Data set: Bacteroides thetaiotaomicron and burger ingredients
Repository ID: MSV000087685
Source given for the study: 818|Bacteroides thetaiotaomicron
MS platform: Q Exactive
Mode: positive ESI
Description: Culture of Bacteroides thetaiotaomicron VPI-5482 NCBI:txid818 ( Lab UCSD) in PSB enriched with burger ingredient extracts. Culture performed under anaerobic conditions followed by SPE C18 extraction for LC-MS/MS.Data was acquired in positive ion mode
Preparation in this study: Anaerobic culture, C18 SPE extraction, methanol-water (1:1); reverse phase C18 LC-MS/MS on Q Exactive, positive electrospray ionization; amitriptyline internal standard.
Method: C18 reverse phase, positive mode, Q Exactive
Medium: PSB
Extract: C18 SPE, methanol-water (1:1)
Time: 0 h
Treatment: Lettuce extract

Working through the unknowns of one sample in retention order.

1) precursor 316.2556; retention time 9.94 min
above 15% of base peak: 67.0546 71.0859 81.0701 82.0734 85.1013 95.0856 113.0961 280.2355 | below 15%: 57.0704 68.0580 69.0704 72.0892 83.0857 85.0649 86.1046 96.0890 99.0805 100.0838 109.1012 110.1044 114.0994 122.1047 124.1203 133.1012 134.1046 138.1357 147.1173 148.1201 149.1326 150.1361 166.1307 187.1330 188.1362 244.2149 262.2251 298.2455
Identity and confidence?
Ion formula probably C18H35O4+. The selected precursor is its M+1 isotope peak. Estimated probability 0.72.

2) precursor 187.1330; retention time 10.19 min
above 15% of base peak: 67.0546 [C5H7+] 81.0701 [C6H9+] 85.0649 [C5H9O+] 123.1169 [C9H15+] 133.1012 [C10H13+] 146.0193 164.0300 | below 15%: 55.0548 [C4H7+] 71.0495 [C4H7O+] 79.0544 83.0856 [C6H11+] 91.0543 [C7H7+] 95.0855 97.1013 105.0702 107.0858 [C8H11+] 109.1012 [C8H13+] 127.0751 151.1118 [C10H15O+] 169.1217 187.1330 [C10H19O3+ precursor]
Which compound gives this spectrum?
C10H19O3+; most likely C10H18O3 as [M+H]+. No structure assigned. Estimated probability 0.83.
Chance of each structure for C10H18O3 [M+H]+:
  0.14 9-oxo capric acid, CC(=O)CCCCCCCC(=O)O
  0.03 10-oxocapric acid, O=CCCCCCCCCC(=O)O
  0.03 Cyclobutyrol, CCC(C(=O)O)C1(O)CCCCC1
  0.80 not listed

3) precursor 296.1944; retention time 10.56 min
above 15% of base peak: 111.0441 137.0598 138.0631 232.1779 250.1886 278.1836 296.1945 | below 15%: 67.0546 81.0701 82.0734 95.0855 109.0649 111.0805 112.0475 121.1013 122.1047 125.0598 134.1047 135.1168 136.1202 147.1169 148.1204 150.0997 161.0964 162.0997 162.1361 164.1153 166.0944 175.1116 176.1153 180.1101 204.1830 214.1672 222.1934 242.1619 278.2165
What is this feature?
Precursor loses H2O to 278.1836, CH2O2 to 250.1886, CH2O2 + H2O to 232.1779. By mass alone: 81.0701 C6H9+.
